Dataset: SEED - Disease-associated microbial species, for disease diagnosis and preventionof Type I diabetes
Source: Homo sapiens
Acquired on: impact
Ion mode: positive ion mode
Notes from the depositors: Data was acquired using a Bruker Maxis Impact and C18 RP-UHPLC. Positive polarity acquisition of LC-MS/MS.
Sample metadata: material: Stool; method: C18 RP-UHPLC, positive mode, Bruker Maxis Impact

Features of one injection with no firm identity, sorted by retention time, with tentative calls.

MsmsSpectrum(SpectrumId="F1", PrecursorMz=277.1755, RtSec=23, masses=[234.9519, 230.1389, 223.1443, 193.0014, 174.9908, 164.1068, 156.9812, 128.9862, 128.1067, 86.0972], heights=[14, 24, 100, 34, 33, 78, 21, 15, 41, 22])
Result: Ion C12H25N2O5+, likely [M+H]+ of C12H24N2O5; structure open. A better scan would help confirm this.
Peak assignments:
  86.0972 C5H12N+
  128.1067 C7H14NO+
  164.1068 C10H14NO+
  223.1443 C12H19N2O2+
  230.1389 C11H20NO4+
Structure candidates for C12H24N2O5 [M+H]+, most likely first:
  CC(=O)NCCCCCNCC(=O)C(O)C(O)CO (in silico) 0.11
  CC(=O)NCCCCCNCC1(O)OCC(O)C1O (in silico) 0.04
  not listed 0.85

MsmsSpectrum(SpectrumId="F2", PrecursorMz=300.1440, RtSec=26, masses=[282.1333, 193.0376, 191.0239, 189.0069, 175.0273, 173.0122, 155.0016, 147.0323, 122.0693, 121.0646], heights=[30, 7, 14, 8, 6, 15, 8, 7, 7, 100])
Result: Ion formula probably C14H22NO6+.
Peak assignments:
  121.0646 C8H9O+
  282.1333 C14H20NO5+

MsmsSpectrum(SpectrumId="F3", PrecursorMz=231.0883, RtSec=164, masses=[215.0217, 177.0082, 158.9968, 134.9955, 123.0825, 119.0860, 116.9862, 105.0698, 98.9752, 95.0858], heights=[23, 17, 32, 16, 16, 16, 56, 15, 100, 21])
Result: No annotation.

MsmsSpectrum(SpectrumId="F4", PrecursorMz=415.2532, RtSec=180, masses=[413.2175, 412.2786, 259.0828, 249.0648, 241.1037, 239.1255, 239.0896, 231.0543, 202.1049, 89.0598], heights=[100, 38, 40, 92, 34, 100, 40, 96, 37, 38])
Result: Ion formula probably C18H39O10+. A better scan would help confirm this. Some main peaks are unassigned, so the spectrum may be mixed.

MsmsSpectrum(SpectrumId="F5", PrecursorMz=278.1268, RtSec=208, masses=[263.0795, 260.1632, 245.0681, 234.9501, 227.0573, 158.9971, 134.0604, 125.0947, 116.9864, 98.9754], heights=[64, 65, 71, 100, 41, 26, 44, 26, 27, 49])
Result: Unknown.

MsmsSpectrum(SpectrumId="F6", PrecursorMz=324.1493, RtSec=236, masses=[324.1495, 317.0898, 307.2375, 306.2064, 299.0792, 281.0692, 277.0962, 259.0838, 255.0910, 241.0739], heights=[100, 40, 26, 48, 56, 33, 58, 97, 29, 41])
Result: Likely metal adduct ion.

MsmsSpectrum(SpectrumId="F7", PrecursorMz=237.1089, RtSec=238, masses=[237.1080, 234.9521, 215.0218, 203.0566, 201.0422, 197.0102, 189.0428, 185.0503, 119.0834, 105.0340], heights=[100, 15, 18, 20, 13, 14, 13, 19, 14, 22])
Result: Ion formula C11H18NaO4+; adduct and structure open. This ion alone may not settle the call.

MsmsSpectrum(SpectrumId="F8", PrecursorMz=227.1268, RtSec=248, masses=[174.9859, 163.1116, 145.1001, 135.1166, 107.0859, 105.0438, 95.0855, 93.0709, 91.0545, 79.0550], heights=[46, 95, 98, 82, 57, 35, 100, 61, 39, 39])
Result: Ion formula C12H19O4+; adduct and structure open. A better scan would help confirm this.
Peak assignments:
  79.0550 C6H7+
  91.0545 C7H7+
  93.0709 C7H9+
  95.0855 C7H11+
  107.0859 C8H11+
  135.1166 C10H15+
  145.1001 C11H13+
  163.1116 C11H15O+

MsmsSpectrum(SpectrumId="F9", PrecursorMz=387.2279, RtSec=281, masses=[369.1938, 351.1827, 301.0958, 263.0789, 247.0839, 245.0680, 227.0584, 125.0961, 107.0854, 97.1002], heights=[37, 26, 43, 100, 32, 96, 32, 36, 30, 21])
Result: Fragments with one fitting formula: 97.1002 C7H13+.

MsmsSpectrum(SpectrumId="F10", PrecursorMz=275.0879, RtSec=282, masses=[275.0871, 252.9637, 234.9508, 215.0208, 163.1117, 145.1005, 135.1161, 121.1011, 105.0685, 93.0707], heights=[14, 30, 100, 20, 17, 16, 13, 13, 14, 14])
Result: Fragments with one fitting formula: 93.0707 C7H9+.

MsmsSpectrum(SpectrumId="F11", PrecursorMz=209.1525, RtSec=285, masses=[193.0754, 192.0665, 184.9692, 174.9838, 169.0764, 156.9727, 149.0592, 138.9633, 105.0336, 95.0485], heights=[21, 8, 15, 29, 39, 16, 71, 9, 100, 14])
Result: Ion formula C13H21O2+; adduct and structure open. A better scan would help confirm this. Some main peaks are unassigned, so the spectrum may be mixed.

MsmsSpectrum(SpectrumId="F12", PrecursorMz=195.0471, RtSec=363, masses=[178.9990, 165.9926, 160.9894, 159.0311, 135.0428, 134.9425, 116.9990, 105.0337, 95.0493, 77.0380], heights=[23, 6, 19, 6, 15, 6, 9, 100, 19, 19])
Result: Formula candidates: C10H11O2S+, score 0.73. Assuming C10H11O2S+: assigned ions: 135.0428 C8H7O2+, 116.9990 C4H5O2S+, 105.0337 C7H5O+, 95.0493 C6H7O+, 77.0380 C6H5+.

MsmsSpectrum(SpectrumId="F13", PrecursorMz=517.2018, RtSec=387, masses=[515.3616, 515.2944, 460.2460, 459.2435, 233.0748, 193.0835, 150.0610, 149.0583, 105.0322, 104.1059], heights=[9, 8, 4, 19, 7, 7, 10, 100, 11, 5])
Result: Ion formula probably C27H33O10+. This ion alone may not settle the call.
Peak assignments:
  105.0322 C7H5O+
  149.0583 C9H9O2+

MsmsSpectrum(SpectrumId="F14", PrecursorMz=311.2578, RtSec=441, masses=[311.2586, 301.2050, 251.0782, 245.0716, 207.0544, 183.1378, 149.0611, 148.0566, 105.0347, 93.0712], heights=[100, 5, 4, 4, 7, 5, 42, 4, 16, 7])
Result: Formula candidates: C19H35O3+, score 0.56. Assuming C19H35O3+: peaks explained: 183.1378 C11H19O2+, 105.0347 C7H5O+, 93.0712 C7H9+.

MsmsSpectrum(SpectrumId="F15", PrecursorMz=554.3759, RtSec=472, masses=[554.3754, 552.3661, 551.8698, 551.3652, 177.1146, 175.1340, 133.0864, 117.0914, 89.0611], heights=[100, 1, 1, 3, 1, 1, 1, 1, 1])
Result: Formula candidates: C27H57NO8P+, score 0.09. Fragments with one fitting formula: 89.0611 C4H9O2+. Commonly read as 89.0611 (polyethylene glycol unit), though other structures fit.

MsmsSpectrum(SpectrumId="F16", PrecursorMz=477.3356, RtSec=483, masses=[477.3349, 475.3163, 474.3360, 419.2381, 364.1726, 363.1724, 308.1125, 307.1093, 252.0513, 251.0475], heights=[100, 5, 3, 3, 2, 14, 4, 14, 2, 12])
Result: Unassigned.

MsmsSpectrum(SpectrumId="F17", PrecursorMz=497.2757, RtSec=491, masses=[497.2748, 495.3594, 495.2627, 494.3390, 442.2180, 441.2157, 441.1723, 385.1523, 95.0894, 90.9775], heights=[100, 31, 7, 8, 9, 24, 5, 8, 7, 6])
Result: Precursor loses C4H8 to 441.2157.

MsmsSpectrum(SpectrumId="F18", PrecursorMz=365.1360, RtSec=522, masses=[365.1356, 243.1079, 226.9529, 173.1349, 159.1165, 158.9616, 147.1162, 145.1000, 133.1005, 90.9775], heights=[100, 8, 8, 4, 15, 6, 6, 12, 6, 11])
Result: Ion formula probably C20H22NaO5+.
Peak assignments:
  90.9775 C3NaO2+
  365.1356 C20H22NaO5+ (precursor)

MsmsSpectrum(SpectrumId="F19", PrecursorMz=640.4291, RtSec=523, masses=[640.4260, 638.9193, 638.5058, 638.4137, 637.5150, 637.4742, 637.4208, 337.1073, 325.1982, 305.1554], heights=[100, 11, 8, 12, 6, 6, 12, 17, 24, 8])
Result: Not annotated.

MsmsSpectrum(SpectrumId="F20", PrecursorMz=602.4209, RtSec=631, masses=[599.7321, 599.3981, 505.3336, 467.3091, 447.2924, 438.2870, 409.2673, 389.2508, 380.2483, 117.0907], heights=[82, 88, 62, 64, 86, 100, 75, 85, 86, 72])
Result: Formula candidates: C32H61NO7P+, score 0.10.
